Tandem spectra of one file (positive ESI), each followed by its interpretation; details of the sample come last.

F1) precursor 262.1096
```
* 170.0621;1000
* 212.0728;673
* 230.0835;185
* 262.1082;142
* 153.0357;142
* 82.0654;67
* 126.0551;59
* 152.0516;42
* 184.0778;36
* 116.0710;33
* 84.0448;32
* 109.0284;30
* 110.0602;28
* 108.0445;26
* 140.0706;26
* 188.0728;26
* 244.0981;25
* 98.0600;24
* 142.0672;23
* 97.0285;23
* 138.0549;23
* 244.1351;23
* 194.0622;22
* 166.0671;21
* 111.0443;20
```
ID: Precursor loses CH4O to 230.0835. By mass alone: 126.0551 C6H8NO2+, 82.0654 C5H8N+. No formula scored well. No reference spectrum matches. Retention 0.8 min.

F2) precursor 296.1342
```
* 103.0391;1000 <C4H7O3+>
* 97.0286;876 <C5H5O2+>
* 127.0392;671 <C6H7O3+>
* 229.0713;552 <C10H13O6+ (CH9NO2 lost)>
* 279.1338;510
* 111.0443;488 <C6H7O2+>
* 187.0603;419 <C8H11O5+>
* 278.1031;396
* 85.0287;321 <C4H5O2+>
* 278.1408;276
* 169.0499;242 <C8H9O4+>
* 247.0820;240 <C10H15O7+ (CH7NO lost)>
* 99.0441;237 <C5H7O2+>
* 251.1395;227
* 83.0494;220 <C5H7O+>
* 109.0286;211 <C6H5O2+>
* 141.0548;190 <C7H9O3+>
* 81.0337;183 <C5H5O+>
* 145.0498;180 <C6H9O4+>
* 260.0902;157 <C11H16O7+•>
* 232.0965;155
* 234.1124;154
* 129.0544;148 <C6H9O3+>
* 278.1763;148
* 197.0448;146 <C9H9O5+ (C2H13NO3 lost)>
* 250.1056;142
* 279.0992;125
* 115.0391;123 <C5H7O3+>
```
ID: Ion C11H22NO8+, likely [M+NH4]+ of C11H18O8; structure open. Retention 2.4 min.

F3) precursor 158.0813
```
* 158.0814;1000 <C7H12NO3+ precursor>
* 140.0529;398
* 87.0442;277 <C4H7O2+ (C3H5NO lost)>
* 98.0601;170 <C5H8NO+ (C2H4O2 lost)>
* 140.1070;43
* 126.0551;43 <C6H8NO2+ (CH4O lost)>
* 95.0856;42
* 84.0446;35 <C4H6NO+ (C3H6O2 lost)>
* 106.9920;33
* 125.0026;31
* 130.0864;23 <C6H12NO2+ (CO lost)>
* 97.0078;19
* 102.0914;17 <C5H12NO+ (C2O2 lost)>
* 98.0965;14
* 116.0707;12
* 112.0757;12
* 112.1122;10
```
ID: Ion formula C7H12NO3+; adduct and structure open. Retention 3.1 min.

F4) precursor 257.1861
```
* 100.1122;1000 <C6H14N+>
* 130.0865;184 <C6H12NO2+>
* 257.1880;108 <C13H25N2O3+ precursor>
* 197.0381;60
* 240.1229;57
* 193.0859;49
* 225.0335;41
* 179.0705;37
* 165.1111;33
* 151.0753;29
* 109.0648;27
* 239.0909;27
* 225.1285;26
* 137.0600;25
* 99.0443;23
* 221.0818;22
* 165.0909;20
```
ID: Ion C13H25N2O3+, likely [M+H]+ of C13H24N2O3; structure open. Retention 3.4 min.
Candidates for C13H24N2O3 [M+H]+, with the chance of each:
0.12 CCC(C)C(NC)C(=O)N1CCCC1C(=O)OC (in silico)
0.88 something else

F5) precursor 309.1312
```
* 150.0777;1000 <C6H8N5+>
* 291.1340;111
* 277.1192;102
* 292.1165;98
* 120.0810;88 <C8H10N+>
* 246.1129;68
* 162.0766;47 <C6H12NO4+>
* 249.1241;46
* 218.1181;40
* 264.1230;36
* 263.1389;35
* 274.1081;30
* 291.1704;29
* 124.0759;28
* 277.1549;27
* 235.1096;27
* 102.0550;24
* 232.0974;21
```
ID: Ion C12H17N6O4+, likely [M+H]+ of C12H16N6O4; structure open. Retention 3.6 min.

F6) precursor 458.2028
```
* 409.1443;1000
* 363.1436;817 <C19H23O7+ (C2H9NO3 lost)>
* 391.1376;717
* 331.1177;704 <C18H19O6+>
* 303.1228;631
* 349.1284;604 <C18H21O7+>
* 423.1557;570
* 391.1769;525
* 377.1220;520
* 331.1545;489 <C19H23O5+>
* 381.1541;480 <C19H25O8+ (C2H7NO2 lost)>
* 285.1122;477
* 317.1386;477 <C18H21O5+>
* 313.1437;438 <C19H21O4+>
* 345.1331;437 <C19H21O6+>
* 243.1018;434 <C15H15O3+>
* 363.1813;431 <C20H27O6+ (CH5NO4 lost)>
* 271.0966;417
* 345.1705;395 <C20H25O5+>
* 257.1177;386
* 441.1709;385
* 289.1071;381
* 373.1665;374
* 215.1073;367 <C14H15O2+>
* 359.1496;365 <C20H23O6+ (CH9NO4 lost)>
* 377.1604;358 <C20H25O7+ (CH7NO3 lost)>
* 275.1280;355 <C16H19O4+>
* 335.1492;352 <C18H23O6+>
```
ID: Ion C21H32NO10+, likely [M+NH4]+ of C21H28O10; structure open. Retention 7.3 min.

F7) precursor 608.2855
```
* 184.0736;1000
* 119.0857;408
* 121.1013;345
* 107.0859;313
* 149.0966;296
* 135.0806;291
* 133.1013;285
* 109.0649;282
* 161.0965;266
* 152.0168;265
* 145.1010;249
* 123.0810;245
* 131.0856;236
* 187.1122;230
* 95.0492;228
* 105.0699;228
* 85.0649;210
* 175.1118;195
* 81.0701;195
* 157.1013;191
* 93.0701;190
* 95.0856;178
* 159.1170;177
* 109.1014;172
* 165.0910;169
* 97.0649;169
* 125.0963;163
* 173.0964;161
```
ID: Formula candidates: C34H42NO9+ 0.67. If C34H42NO9+: fragment formulas: 187.1122 C13H15O+, 175.1118 C12H15O+, 173.0964 C12H13O+, 165.0910 C10H13O2+, 161.0965 C11H13O+, 159.1170 C12H15+, 157.1013 C12H13+, 149.0966 C10H13O+, 145.1010 C11H13+, 135.0806 C9H11O+, 133.1013 C10H13+, 131.0856 C10H11+, 125.0963 C8H13O+, 123.0810 C8H11O+, 121.1013 C9H13+, 119.0857 C9H11+, 109.1014 C8H13+, 109.0649 C7H9O+, 107.0859 C8H11+, 105.0699 C8H9+, 97.0649 C6H9O+, 95.0856 C7H11+, 95.0492 C6H7O+, 93.0701 C7H9+, 85.0649 C5H9O+, 81.0701 C6H9+. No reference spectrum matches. Retention 10.3 min.

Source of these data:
Source given for the study: Ocean Environmental Samples
Instrument: Q Exactive
Method: Q Exactive
Title: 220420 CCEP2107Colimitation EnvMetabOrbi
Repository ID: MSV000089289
